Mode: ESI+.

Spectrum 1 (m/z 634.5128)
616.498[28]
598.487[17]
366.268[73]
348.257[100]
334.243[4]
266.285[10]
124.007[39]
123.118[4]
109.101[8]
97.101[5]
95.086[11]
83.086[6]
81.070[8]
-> Small ions: 109.101 C8H13+, 95.086 C7H11+, 83.086 C6H11+, 81.070 C6H9+. No formula scored well. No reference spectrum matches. Retention time: 567 s.

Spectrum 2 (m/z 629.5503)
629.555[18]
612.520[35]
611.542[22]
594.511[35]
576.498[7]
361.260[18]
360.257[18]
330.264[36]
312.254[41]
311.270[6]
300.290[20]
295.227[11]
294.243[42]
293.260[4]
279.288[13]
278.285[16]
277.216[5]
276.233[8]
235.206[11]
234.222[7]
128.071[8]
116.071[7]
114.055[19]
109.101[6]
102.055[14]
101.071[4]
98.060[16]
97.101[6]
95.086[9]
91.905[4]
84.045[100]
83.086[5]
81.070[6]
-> Likely formula C36H72N2O6 ([M+H]+, ion C36H73N2O6+). Retention time: 567 s.
Assigned peaks: 81.070 C6H9+ | 83.086 C6H11+ | 84.045 C4H6NO+ | 95.086 C7H11+ | 97.101 C7H13+ | 98.060 C5H8NO+ | 101.071 C4H9N2O+ | 102.055 C4H8NO2+ | 109.101 C8H13+ | 114.055 C5H8NO2+ | 116.071 C5H10NO2+ | 128.071 C6H10NO2+ | 234.222 C16H28N+ | 235.206 C16H27O+ | 276.233 C18H30NO+ | 277.216 C18H29O2+ | 278.285 C19H36N+ | 293.260 C18H33N2O+ | 294.243 C18H32NO2+ | 295.227 C18H31O3+ | 300.290 C18H38NO2+ | 311.270 C18H35N2O2+ | 312.254 C18H34NO3+ | 330.264 C18H36NO4+ | 576.498 C36H66NO4+ (2 H2O + NH3 lost) | 594.511 C36H68NO5+ (H2O + NH3 lost) | 612.520 C36H70NO6+ (NH3 lost)

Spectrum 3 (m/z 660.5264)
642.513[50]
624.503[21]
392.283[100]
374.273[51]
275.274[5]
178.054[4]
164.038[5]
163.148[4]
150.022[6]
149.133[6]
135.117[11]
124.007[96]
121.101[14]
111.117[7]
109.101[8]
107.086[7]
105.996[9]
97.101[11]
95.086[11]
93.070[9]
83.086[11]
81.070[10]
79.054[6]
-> Tentative composition C37H74NO6S+. Retention time: 569 s.
Ranked candidates for C37H73NO6S [M+H]+: CCCCCCCCCCCCCCCC=CC(O)C(CS(=O)(=O)O)NC(=O)C(O)CCCCCCCCCCCCCCC, p=0.09 | CC(C)CCCCCCCCCCCCC=CC(O)C(CS(=O)(=O)O)NC(=O)CC(O)CCCCCCCCCCCC(C)C (in silico), p=0.04 | something else, p=0.87
Assigned peaks: 79.054 C6H7+ | 81.070 C6H9+ | 83.086 C6H11+ | 93.070 C7H9+ | 95.086 C7H11+ | 97.101 C7H13+ | 105.996 C2H4NO2S+ | 107.086 C8H11+ | 109.101 C8H13+ | 111.117 C8H15+ | 124.007 C2H6NO3S+ | 135.117 C10H15+ | 149.133 C11H17+ | 150.022 C4H8NO3S+ | 163.148 C12H19+ | 164.038 C5H10NO3S+ | 178.054 C6H12NO3S+ | 275.274 C20H35+ | 374.273 C20H40NO3S+ | 392.283 C20H42NO4S+ | 624.503 C37H70NO4S+ (2 H2O lost) | 642.513 C37H72NO5S+ (H2O lost)

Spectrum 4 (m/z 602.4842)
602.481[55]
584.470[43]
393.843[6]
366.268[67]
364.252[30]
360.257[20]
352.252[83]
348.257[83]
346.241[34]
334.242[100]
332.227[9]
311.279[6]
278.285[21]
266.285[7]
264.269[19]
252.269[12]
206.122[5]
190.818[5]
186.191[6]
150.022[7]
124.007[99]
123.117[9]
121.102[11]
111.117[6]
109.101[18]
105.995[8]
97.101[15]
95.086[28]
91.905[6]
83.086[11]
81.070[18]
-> Tentatively CCCCCCCC=CCCCCCCCC(=O)NC(CS(=O)(=O)O)C(O)CCCCCCCCCCCCCC or a related isomer (C34H67NO5S, [M+H]+). Class: Fatty Acyls. Retention time: 569 s.
Ranked candidates: CCCCCCCC=CCCCCCCCC(=O)NC(CS(=O)(=O)O)C(O)CCCCCCCCCCCCCC as [M+H]+, p=0.26 | Sulfobacin A, CC(C)CCCCCCCCCCCC(O)CC(=O)NC(CS(=O)(=O)O)C(O)CCCCCCCCCCCC(C)C as [M+H-H2O]+, p=0.07 | something else, p=0.67
Assigned peaks: 81.070 C6H9+ | 83.086 C6H11+ | 95.086 C7H11+ | 97.101 C7H13+ | 105.995 C2H4NO2S+ | 109.101 C8H13+ | 111.117 C8H15+ | 124.007 C2H6NO3S+ | 150.022 C4H8NO3S+ | 252.269 C17H34N+ | 264.269 C18H34N+ | 266.285 C18H36N+ | 278.285 C19H36N+ | 332.227 C17H34NO3S+ | 334.242 C17H36NO3S+ | 346.241 C18H36NO3S+ | 348.257 C18H38NO3S+ | 352.252 C17H38NO4S+ | 360.257 C19H38NO3S+ | 364.252 C18H38NO4S+ | 366.268 C18H40NO4S+ | 584.470 C34H66NO4S+ (H2O lost) | 602.481 C34H68NO5S+ (precursor)

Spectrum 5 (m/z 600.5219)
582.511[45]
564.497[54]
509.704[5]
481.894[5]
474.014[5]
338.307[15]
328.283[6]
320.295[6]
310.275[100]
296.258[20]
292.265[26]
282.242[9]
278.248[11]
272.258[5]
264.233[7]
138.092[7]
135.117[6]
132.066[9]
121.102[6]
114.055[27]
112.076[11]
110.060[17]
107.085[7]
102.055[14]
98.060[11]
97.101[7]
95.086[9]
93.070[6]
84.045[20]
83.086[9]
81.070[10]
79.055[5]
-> Tentatively the lipid Cer 35:1;O5 (C35H69NO6, [M+H]+). Retention time: 569 s.
Assigned peaks: 79.055 C6H7+ | 81.070 C6H9+ | 83.086 C6H11+ | 84.045 C4H6NO+ | 93.070 C7H9+ | 95.086 C7H11+ | 97.101 C7H13+ | 98.060 C5H8NO+ | 102.055 C4H8NO2+ | 107.085 C8H11+ | 110.060 C6H8NO+ | 112.076 C6H10NO+ | 114.055 C5H8NO2+ | 132.066 C5H10NO3+ | 135.117 C10H15+ | 138.092 C8H12NO+ | 264.233 C17H30NO+ | 272.258 C16H34NO2+ | 278.248 C18H32NO+ | 282.242 C17H32NO2+ | 292.265 C19H34NO+ | 296.258 C18H34NO2+ | 310.275 C19H36NO2+ | 320.295 C21H38NO+ | 338.307 C21H40NO2+ | 582.511 C35H68NO5+ (H2O lost)

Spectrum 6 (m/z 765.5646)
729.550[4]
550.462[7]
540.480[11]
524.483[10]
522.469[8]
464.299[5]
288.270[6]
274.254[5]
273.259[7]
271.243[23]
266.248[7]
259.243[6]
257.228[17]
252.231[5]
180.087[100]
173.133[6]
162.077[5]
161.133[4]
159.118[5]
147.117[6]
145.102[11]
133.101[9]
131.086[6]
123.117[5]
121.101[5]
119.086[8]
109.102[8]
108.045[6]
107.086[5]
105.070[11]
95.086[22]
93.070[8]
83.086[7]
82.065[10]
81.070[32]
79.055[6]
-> Small ions: 173.133 C13H17+, 162.077 C6H12NO4+, 147.117 C11H15+, 145.102 C11H13+, 133.101 C10H13+, 131.086 C10H11+, 119.086 C9H11+, 109.102 C8H13+, 108.045 C6H6NO+, 107.086 C8H11+, 105.070 C8H9+, 95.086 C7H11+, 93.070 C7H9+, 83.086 C6H11+, 82.065 C5H8N+, 81.070 C6H9+, 79.055 C6H7+. No formula scored well. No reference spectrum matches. Retention time: 571 s.

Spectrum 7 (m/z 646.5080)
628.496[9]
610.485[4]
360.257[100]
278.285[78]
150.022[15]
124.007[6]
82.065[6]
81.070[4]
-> Likely formula C36H71NO6S ([M+H]+, ion C36H72NO6S+). Class: Fatty Acyls. Retention time: 572 s.
Ranked candidates for C36H71NO6S [M+H]+: CCCCCCCCCCCCCCC=CC(O)C(CS(=O)(=O)O)NC(=O)C(O)CCCCCCCCCCCCCCC, p=0.17 | CC(C)CCCCCCCCCCCC=CC(O)C(CS(=O)(=O)O)NC(=O)CC(O)CCCCCCCCCCCC(C)C (in silico), p=0.16 | something else, p=0.67
Assigned peaks: 81.070 C6H9+ | 82.065 C5H8N+ | 124.007 C2H6NO3S+ | 150.022 C4H8NO3S+ | 278.285 C19H36N+ | 360.257 C19H38NO3S+ | 610.485 C36H68NO4S+ (2 H2O lost) | 628.496 C36H70NO5S+ (H2O lost)

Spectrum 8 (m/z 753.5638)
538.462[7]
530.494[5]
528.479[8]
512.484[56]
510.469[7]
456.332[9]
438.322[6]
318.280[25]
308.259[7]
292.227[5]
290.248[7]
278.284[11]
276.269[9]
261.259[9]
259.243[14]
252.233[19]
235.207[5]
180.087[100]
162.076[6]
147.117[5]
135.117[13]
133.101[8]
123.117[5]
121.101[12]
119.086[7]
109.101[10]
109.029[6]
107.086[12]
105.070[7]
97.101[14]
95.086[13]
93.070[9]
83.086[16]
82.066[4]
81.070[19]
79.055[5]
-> Ranked ion formulas (unconfirmed): C42H77N2O9+, score 0.81. Top candidate: [M+H]+ of C42H76N2O9. If C42H77N2O9+: assigned ions: 530.494 C35H64NO2+, 528.479 C35H62NO2+, 512.484 C35H62NO+, 510.469 C35H60NO+, 456.332 C25H46NO6+, 438.322 C25H44NO5+, 318.280 C21H36NO+, 308.259 C19H34NO2+, 292.227 C18H30NO2+, 290.248 C19H32NO+, 278.284 C19H36N+, 276.269 C19H34N+, 261.259 C19H33+, 259.243 C19H31+, 252.233 C16H30NO+, 235.207 C16H27O+, 180.087 C6H14NO5+, 162.076 C6H12NO4+, 147.117 C11H15+, 135.117 C10H15+, 133.101 C10H13+, 119.086 C9H11+, 109.101 C8H13+, 109.029 C6H5O2+, 107.086 C8H11+, 105.070 C8H9+, 97.101 C7H13+, 95.086 C7H11+, 93.070 C7H9+, 83.086 C6H11+, 82.066 C5H8N+, 81.070 C6H9+, 79.055 C6H7+. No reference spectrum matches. Retention time: 572 s.

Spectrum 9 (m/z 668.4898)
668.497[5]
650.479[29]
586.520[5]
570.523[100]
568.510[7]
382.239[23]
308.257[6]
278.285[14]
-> Likely formula C36H71NO6S ([M+Na]+, ion C36H71NNaO6S+). Class: Fatty Acyls. Another ion of the same compound would help confirm this. Retention time: 573 s.
Assigned peaks: 278.285 C19H36N+ | 308.257 C17H35NNaO2+ | 382.239 C19H37NNaO3S+ | 570.523 C36H69NNaO2+ (H2O4S lost) | 586.520 C36H69NNaO3+ (H2O3S lost) | 650.479 C36H69NNaO5S+ (H2O lost) | 668.497 C36H71NNaO6S+ (precursor)

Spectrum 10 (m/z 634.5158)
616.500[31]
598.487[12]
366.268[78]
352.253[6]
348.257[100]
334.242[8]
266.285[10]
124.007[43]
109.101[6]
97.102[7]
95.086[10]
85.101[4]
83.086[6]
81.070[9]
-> Small ions: 109.101 C8H13+, 97.102 C7H13+, 95.086 C7H11+, 83.086 C6H11+, 81.070 C6H9+. No formula scored well. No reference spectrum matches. Retention time: 574 s.

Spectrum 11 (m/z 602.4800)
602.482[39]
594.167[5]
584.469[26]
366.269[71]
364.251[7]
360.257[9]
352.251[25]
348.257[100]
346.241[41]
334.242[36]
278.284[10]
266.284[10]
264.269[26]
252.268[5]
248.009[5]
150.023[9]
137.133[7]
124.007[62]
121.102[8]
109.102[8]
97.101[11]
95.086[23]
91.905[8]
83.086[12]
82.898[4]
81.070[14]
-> Likely formula C34H67NO5S ([M+H]+, ion C34H68NO5S+). Class: Fatty Acyls. Retention time: 575 s.
Ranked candidates for C34H67NO5S [M+H]+: CCCCCCC=CCCCCCCCC(=O)NC(CS(=O)(=O)O)C(O)CCCCCCCCCCCCCCC, p=0.07 | CCCCCCCC=CCCCCCCCC(=O)NC(CS(=O)(=O)O)C(O)CCCCCCCCCCCCCC, p=0.06 | something else, p=0.87
Assigned peaks: 81.070 C6H9+ | 83.086 C6H11+ | 95.086 C7H11+ | 97.101 C7H13+ | 109.102 C8H13+ | 124.007 C2H6NO3S+ | 137.133 C10H17+ | 150.023 C4H8NO3S+ | 264.269 C18H34N+ | 266.284 C18H36N+ | 278.284 C19H36N+ | 334.242 C17H36NO3S+ | 346.241 C18H36NO3S+ | 348.257 C18H38NO3S+ | 352.251 C17H38NO4S+ | 360.257 C19H38NO3S+ | 364.251 C18H38NO4S+ | 366.269 C18H40NO4S+ | 584.469 C34H66NO4S+ (H2O lost) | 602.482 C34H68NO5S+ (precursor)

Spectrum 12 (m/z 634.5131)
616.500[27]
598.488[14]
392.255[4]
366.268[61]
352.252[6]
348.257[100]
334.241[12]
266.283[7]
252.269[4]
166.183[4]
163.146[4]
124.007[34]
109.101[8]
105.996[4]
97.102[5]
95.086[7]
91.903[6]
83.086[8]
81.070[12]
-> Small ions: 109.101 C8H13+, 97.102 C7H13+, 95.086 C7H11+, 83.086 C6H11+, 81.070 C6H9+. No formula scored well. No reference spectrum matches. Retention time: 575 s.

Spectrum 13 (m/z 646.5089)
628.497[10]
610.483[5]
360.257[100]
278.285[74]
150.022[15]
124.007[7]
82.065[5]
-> Likely formula C36H71NO6S ([M+H]+, ion C36H72NO6S+). Class: Fatty Acyls. Retention time: 577 s.
Ranked candidates for C36H71NO6S [M+H]+: CCCCCCCCCCCCCCC=CC(O)C(CS(=O)(=O)O)NC(=O)C(O)CCCCCCCCCCCCCCC, p=0.17 | CC(C)CCCCCCCCCCCC=CC(O)C(CS(=O)(=O)O)NC(=O)CC(O)CCCCCCCCCCCC(C)C (in silico), p=0.16 | something else, p=0.67
Assigned peaks: 82.065 C5H8N+ | 124.007 C2H6NO3S+ | 150.022 C4H8NO3S+ | 278.285 C19H36N+ | 360.257 C19H38NO3S+ | 628.497 C36H70NO5S+ (H2O lost)

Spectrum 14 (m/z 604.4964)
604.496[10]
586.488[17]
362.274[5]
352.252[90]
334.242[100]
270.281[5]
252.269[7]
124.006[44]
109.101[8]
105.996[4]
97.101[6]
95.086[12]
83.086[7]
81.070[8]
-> Likely formula C34H69NO5S ([M+H]+, ion C34H70NO5S+). Class: Fatty Acyls. Retention time: 577 s.
Ranked candidates for C34H69NO5S [M+H]+: 2-(heptadecanoylamino)-3-hydroxyheptadecane-1-sulfonic acid, CCCCCCCCCCCCCCCCC(=O)NC(CS(=O)(=O)O)C(O)CCCCCCCCCCCCCC, p=0.16 | something else, p=0.84
Assigned peaks: 81.070 C6H9+ | 83.086 C6H11+ | 95.086 C7H11+ | 97.101 C7H13+ | 105.996 C2H4NO2S+ | 109.101 C8H13+ | 124.006 C2H6NO3S+ | 252.269 C17H34N+ | 334.242 C17H36NO3S+ | 352.252 C17H38NO4S+ | 586.488 C34H68NO4S+ (H2O lost) | 604.496 C34H70NO5S+ (precursor)

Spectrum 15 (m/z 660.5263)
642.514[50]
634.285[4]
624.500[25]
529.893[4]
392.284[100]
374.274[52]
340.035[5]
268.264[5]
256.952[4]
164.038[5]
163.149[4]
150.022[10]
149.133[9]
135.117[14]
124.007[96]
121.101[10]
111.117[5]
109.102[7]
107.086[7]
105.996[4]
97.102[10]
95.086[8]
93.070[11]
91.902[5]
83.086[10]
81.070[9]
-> Tentative composition C37H74NO6S+. Retention time: 579 s.
Ranked candidates for C37H73NO6S [M+H]+: CCCCCCCCCCCCCCCC=CC(O)C(CS(=O)(=O)O)NC(=O)C(O)CCCCCCCCCCCCCCC, p=0.09 | CC(C)CCCCCCCCCCCCC=CC(O)C(CS(=O)(=O)O)NC(=O)CC(O)CCCCCCCCCCCC(C)C (in silico), p=0.04 | something else, p=0.87
Assigned peaks: 81.070 C6H9+ | 83.086 C6H11+ | 93.070 C7H9+ | 95.086 C7H11+ | 97.102 C7H13+ | 105.996 C2H4NO2S+ | 107.086 C8H11+ | 109.102 C8H13+ | 111.117 C8H15+ | 124.007 C2H6NO3S+ | 135.117 C10H15+ | 149.133 C11H17+ | 150.022 C4H8NO3S+ | 163.149 C12H19+ | 164.038 C5H10NO3S+ | 268.264 C17H34NO+ | 374.274 C20H40NO3S+ | 392.284 C20H42NO4S+ | 624.500 C37H70NO4S+ (2 H2O lost) | 642.514 C37H72NO5S+ (H2O lost)

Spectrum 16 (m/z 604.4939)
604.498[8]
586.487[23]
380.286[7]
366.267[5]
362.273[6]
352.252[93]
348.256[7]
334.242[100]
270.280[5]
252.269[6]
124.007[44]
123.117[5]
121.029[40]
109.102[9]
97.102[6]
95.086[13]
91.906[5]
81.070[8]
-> Likely formula C34H69NO5S ([M+H]+, ion C34H70NO5S+). Class: Fatty Acyls. Retention time: 580 s.
Ranked candidates for C34H69NO5S [M+H]+: 2-(heptadecanoylamino)-3-hydroxyheptadecane-1-sulfonic acid, CCCCCCCCCCCCCCCCC(=O)NC(CS(=O)(=O)O)C(O)CCCCCCCCCCCCCC, p=0.16 | something else, p=0.84
Assigned peaks: 81.070 C6H9+ | 95.086 C7H11+ | 97.102 C7H13+ | 109.102 C8H13+ | 121.029 C7H5O2+ | 124.007 C2H6NO3S+ | 252.269 C17H34N+ | 270.280 C17H36NO+ | 334.242 C17H36NO3S+ | 348.256 C18H38NO3S+ | 352.252 C17H38NO4S+ | 362.273 C19H40NO3S+ | 366.267 C18H40NO4S+ | 586.487 C34H68NO4S+ (H2O lost) | 604.498 C34H70NO5S+ (precursor)

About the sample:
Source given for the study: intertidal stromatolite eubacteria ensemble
Instrument: Q Exactive
Study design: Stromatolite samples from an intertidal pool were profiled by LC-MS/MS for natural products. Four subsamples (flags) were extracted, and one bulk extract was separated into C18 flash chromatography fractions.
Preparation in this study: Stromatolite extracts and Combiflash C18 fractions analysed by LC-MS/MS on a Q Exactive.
Setting: intertidal pool
Study: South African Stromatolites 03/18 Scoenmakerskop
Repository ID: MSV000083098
